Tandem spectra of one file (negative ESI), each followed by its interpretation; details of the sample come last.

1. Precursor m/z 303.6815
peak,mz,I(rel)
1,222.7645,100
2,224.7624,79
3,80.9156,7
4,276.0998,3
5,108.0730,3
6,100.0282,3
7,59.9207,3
Reads as inorganic or metal-containing ion. Retention time: 410 s. Energy setting: 35.

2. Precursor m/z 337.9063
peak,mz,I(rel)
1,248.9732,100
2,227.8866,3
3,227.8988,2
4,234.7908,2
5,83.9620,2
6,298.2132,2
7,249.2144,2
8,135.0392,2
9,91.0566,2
Reads as inorganic or metal-containing ion. Retention time: 437 s. Energy setting: 35.

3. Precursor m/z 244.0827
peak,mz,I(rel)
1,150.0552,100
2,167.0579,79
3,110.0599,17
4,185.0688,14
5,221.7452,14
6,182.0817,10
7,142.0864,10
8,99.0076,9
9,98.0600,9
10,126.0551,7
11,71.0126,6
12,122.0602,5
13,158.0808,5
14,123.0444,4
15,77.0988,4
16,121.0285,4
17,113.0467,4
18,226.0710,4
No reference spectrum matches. No formula scored well. Retention time: 556 s. Energy setting: 35.

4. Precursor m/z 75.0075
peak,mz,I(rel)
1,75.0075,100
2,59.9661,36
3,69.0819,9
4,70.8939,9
Reads as inorganic or metal-containing ion. Retention time: 474 s. Energy setting: 35.

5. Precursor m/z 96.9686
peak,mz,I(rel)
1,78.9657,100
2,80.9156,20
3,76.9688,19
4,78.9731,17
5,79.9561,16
Reads as inorganic or metal-containing ion. Retention time: 466 s. Energy setting: 35.

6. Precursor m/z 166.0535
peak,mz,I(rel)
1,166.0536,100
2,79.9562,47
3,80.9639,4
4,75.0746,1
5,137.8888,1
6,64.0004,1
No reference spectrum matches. Candidate ion formulas, none certain: C5H12NO3S- 0.72. If right, neutral C5H13NO3S, [M-H]-. Retention time: 427 s. Energy setting: 35.

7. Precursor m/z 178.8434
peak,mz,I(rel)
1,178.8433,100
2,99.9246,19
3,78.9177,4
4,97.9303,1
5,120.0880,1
Reads as inorganic or metal-containing ion. Retention time: 413 s. Energy setting: 35.

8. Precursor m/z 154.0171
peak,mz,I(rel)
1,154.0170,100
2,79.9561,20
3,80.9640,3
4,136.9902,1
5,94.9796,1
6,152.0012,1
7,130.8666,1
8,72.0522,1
Reads as inorganic or metal-containing ion. Retention time: 559 s. Energy setting: 35.

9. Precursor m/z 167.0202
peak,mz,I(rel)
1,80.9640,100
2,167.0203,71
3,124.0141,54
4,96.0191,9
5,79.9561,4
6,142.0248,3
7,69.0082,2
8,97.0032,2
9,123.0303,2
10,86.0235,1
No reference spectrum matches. No formula scored well. Losses from the precursor: HNCO to 124.0141. The spectrum may be mixed. Retention time: 568 s. Energy setting: 35.

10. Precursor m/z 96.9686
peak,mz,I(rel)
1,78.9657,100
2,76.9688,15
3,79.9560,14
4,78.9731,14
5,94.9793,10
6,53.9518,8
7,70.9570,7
Reads as inorganic or metal-containing ion. Retention time: 566 s. Energy setting: 35.

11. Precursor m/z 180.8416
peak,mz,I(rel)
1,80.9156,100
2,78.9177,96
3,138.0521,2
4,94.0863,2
Reads as inorganic or metal-containing ion. Retention time: 451 s. Energy setting: 35.

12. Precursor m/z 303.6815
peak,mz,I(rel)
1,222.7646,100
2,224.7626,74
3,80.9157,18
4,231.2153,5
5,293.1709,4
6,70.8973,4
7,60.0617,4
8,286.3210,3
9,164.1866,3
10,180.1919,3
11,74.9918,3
Reads as inorganic or metal-containing ion. Retention time: 451 s. Energy setting: 35.

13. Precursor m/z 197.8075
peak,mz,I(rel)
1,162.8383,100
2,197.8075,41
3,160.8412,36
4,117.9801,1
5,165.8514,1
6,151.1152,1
Reads as inorganic or metal-containing ion. Retention time: 509 s. Energy setting: 35.

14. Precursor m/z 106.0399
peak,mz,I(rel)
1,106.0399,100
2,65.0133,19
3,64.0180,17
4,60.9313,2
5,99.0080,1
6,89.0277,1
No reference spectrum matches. No formula scored well. Retention time: 520 s. Energy setting: 35.

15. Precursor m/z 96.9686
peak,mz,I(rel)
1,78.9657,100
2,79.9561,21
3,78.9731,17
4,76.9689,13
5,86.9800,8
Reads as inorganic or metal-containing ion. Retention time: 506 s. Energy setting: 35.

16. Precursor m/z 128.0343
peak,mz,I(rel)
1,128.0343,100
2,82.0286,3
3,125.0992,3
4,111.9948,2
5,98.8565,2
Best ion formula, uncertain: C5H6NO3-. Retention time: 454 s. Energy setting: 35.

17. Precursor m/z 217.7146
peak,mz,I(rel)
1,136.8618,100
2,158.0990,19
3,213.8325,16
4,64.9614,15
Reads as inorganic or metal-containing ion. Retention time: 472 s. Energy setting: 35.

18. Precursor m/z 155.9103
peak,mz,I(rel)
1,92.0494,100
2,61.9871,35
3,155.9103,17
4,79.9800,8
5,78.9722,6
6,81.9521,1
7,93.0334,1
Reads as inorganic or metal-containing ion. The spectrum may be mixed. Retention time: 565 s. Energy setting: 35.

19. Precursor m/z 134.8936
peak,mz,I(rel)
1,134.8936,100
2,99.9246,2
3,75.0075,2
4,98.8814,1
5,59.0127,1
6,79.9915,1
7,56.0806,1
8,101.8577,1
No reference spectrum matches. No formula scored well. Retention time: 562 s. Energy setting: 35.

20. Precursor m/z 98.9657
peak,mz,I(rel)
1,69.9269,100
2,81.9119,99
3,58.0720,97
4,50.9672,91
Reads as inorganic or metal-containing ion. Retention time: 515 s. Energy setting: 35.

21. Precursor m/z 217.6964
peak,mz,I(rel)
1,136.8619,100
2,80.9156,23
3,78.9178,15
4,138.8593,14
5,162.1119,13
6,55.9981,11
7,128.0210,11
Reads as inorganic or metal-containing ion. Retention time: 466 s. Energy setting: 35.

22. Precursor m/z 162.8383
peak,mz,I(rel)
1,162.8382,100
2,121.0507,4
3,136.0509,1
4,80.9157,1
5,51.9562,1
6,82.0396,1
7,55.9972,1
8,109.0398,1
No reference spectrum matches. No formula scored well. Retention time: 477 s. Energy setting: 35.

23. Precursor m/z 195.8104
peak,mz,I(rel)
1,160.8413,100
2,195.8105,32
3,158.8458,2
Reads as inorganic or metal-containing ion. Retention time: 512 s. Energy setting: 35.

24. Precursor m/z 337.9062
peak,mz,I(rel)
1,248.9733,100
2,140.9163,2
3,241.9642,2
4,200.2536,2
Reads as inorganic or metal-containing ion. Retention time: 457 s. Energy setting: 35.

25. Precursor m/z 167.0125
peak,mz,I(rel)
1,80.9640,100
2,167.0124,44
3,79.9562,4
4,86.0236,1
Ion C3H7N2O4S-, likely [M-H]- of C3H8N2O4S; structure open. Retention time: 557 s. Energy setting: 35.
Annotated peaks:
  m/z 80.9640 HO3S- loss of C3H6N2O
  m/z 167.0124 C3H7N2O4S- precursor
Possible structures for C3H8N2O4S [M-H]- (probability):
  2-amino-2-carbamoylethane-1-sulfonic acid, NC(=O)C(N)CS(=O)(=O)O: 0.28
  something else: 0.72

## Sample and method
Acquired on: Thermo Scientific Q Exactive
Run type: pooled QC
Run details: ms instrument: QE HF Orbitrap; has internal standards: FALSE; material: Suspended Marine Particulate Matter; lc column type: HILIC; Pooled
Data set: Glycine betaine uptake and metabolism in marine microbial communities
Repository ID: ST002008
